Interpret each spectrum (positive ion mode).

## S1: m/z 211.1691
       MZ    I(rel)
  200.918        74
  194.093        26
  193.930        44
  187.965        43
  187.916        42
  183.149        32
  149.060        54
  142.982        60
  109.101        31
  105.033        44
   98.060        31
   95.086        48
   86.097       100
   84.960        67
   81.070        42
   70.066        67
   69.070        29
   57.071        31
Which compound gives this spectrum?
Fragments with one fitting formula: 109.101 C8H13+, 95.086 C7H11+, 81.070 C6H9+, 69.070 C5H9+, 57.071 C4H9+. No confident formula. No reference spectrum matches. RT 1.0 min.

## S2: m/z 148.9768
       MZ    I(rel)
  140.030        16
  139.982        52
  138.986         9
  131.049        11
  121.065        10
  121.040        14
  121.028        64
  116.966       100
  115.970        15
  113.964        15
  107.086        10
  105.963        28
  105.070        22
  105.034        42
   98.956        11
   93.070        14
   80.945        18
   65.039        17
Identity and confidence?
Reads as inorganic or metal-containing ion. RT 1.1 min.

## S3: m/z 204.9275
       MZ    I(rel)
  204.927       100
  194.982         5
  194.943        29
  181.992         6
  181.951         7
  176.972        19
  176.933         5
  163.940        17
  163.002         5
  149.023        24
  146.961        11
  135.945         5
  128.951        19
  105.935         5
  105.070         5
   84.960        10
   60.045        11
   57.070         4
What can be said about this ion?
Neutral losses: CO to 176.933. No confident formula. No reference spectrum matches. RT 1.1 min.

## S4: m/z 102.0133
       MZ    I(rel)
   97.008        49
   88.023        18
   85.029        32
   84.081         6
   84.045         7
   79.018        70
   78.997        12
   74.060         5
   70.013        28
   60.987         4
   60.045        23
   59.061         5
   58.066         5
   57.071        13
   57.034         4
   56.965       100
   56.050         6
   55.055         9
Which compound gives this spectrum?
No confident formula. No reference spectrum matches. RT 1.1 min.

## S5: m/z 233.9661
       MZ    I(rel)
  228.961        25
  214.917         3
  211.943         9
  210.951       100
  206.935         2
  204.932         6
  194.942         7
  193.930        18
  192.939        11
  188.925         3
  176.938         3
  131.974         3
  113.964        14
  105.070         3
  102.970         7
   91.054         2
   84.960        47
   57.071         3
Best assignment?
Reads as inorganic or metal-containing ion. RT 1.1 min.

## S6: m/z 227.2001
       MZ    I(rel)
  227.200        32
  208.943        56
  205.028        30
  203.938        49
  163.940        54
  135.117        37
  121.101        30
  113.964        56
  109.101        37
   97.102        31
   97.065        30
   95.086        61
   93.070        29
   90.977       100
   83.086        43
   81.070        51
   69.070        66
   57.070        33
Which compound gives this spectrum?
Fragments with one fitting formula: 109.101 C8H13+, 97.102 C7H13+, 97.065 C6H9O+, 95.086 C7H11+, 83.086 C6H11+, 81.070 C6H9+, 69.070 C5H9+, 57.070 C4H9+. No confident formula. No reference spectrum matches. RT 1.1 min.

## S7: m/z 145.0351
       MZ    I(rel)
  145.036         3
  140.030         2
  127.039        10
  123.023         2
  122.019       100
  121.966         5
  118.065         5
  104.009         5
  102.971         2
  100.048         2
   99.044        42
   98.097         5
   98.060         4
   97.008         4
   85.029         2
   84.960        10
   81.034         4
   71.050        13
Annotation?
No confident formula. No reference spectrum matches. RT 1.2 min.

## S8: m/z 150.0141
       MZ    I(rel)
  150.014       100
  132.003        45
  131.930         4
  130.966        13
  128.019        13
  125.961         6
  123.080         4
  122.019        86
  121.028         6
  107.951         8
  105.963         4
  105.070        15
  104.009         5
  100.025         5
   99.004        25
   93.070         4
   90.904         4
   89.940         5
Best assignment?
Neutral losses: H2O to 132.003, CO to 122.019. No confident formula. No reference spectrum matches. RT 1.2 min.

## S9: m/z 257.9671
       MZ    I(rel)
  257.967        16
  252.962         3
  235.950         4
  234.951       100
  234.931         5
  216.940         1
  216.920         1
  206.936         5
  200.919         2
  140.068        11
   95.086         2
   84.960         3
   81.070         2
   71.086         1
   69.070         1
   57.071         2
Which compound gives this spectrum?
Reads as inorganic or metal-containing ion. RT 1.2 min.

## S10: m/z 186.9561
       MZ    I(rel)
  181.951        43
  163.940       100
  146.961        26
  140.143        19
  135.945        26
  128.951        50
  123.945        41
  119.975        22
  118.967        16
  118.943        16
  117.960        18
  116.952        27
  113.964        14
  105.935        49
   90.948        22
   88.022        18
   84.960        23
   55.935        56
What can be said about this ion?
Reads as inorganic or metal-containing ion. RT 1.2 min.

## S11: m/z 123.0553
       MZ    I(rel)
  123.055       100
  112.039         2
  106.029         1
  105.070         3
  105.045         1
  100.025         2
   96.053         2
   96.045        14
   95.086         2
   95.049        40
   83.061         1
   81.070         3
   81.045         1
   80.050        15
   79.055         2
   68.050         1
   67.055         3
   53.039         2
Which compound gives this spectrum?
The ion is C6H7N2O+. RT 1.2 min.

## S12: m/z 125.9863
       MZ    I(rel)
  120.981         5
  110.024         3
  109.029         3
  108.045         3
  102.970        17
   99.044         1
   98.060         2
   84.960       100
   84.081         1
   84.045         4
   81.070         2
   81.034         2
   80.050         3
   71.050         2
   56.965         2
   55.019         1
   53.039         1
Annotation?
Probably not a sample metabolite as such: calcium adduct ion, CaC3H4NO2+. RT 1.2 min.

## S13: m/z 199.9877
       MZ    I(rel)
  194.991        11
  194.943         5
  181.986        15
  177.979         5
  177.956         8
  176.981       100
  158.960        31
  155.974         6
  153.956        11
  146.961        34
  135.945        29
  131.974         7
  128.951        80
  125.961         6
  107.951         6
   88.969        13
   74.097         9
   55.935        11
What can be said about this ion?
Reads as inorganic or metal-containing ion. RT 1.3 min.

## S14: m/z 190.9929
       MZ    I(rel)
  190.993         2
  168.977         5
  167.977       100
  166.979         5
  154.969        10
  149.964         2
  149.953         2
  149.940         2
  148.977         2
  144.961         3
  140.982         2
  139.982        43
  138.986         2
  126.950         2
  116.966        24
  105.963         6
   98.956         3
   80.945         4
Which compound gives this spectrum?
Reads as inorganic or metal-containing ion. RT 1.3 min.

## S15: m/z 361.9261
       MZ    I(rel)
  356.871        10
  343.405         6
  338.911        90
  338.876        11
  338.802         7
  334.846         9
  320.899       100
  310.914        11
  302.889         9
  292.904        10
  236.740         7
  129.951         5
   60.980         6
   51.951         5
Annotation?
Reads as inorganic or metal-containing ion. RT 1.3 min.

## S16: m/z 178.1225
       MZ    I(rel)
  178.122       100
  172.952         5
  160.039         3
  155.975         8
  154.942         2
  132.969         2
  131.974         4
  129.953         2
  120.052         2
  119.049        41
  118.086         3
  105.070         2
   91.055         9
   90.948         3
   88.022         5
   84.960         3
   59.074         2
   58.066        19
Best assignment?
Ion C11H16NO+, likely [M+H]+ of C11H15NO; structure open. This scan alone may not settle the call. RT 1.3 min.
Fragment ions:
  58.066 C3H8N+
  91.055 C7H7+
  105.070 C8H9+
  119.049 C8H7O+
  178.122 precursor

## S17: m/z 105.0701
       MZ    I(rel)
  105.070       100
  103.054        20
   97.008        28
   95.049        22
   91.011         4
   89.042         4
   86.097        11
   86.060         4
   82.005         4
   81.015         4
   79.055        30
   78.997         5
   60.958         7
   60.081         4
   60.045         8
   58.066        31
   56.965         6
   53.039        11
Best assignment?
Fragments with one fitting formula: 103.054 C8H7+, 79.055 C6H7+, 53.039 C4H5+. No confident formula. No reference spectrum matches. RT 1.3 min.

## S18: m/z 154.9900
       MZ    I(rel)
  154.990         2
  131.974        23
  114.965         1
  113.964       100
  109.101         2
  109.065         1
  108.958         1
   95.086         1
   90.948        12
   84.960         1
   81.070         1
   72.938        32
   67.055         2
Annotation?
Reads as inorganic or metal-containing ion. RT 1.3 min.

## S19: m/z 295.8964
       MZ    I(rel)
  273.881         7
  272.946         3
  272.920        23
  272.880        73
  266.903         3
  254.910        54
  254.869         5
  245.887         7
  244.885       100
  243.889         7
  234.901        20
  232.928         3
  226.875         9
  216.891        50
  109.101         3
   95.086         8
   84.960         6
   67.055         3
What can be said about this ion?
Reads as inorganic or metal-containing ion. RT 1.3 min.

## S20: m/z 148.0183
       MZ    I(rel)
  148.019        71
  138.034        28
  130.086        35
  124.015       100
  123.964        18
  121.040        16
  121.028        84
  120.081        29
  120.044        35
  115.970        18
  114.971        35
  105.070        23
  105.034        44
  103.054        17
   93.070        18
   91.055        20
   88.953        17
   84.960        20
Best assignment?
No confident formula. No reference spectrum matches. RT 1.3 min.

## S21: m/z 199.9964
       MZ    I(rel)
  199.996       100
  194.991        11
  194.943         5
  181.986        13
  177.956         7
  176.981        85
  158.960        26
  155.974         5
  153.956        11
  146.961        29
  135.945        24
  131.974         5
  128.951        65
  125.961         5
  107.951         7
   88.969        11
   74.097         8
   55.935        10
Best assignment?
Reads as inorganic or metal-containing ion. RT 1.4 min.

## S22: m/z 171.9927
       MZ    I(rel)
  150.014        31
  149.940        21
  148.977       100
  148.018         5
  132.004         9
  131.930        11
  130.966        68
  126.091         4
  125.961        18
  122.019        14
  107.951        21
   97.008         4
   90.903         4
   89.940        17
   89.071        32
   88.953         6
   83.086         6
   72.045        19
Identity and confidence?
Reads as inorganic or metal-containing ion. RT 1.4 min.

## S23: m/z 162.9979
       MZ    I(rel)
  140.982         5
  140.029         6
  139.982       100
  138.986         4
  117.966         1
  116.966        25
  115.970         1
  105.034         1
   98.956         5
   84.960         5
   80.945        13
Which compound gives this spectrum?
Reads as inorganic or metal-containing ion. RT 1.4 min.

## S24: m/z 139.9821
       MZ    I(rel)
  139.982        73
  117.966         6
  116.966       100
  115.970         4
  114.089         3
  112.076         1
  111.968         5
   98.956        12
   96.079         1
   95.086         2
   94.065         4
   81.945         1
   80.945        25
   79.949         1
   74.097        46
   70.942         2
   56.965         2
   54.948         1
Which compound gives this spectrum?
Reads as inorganic or metal-containing ion. RT 1.4 min.

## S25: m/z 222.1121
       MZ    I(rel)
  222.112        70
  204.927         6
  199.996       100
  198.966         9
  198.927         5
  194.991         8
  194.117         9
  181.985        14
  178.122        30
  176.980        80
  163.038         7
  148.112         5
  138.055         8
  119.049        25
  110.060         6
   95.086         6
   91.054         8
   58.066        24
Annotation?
Tentative composition C12H16NO3+. The call may need more than this one scan. Much of the strong signal is not assigned to this ion. RT 1.4 min.

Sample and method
Acquired on: Q Exactive
Run type: standard
Method: C18 positive ESI Q Exactive Plus
Dataset: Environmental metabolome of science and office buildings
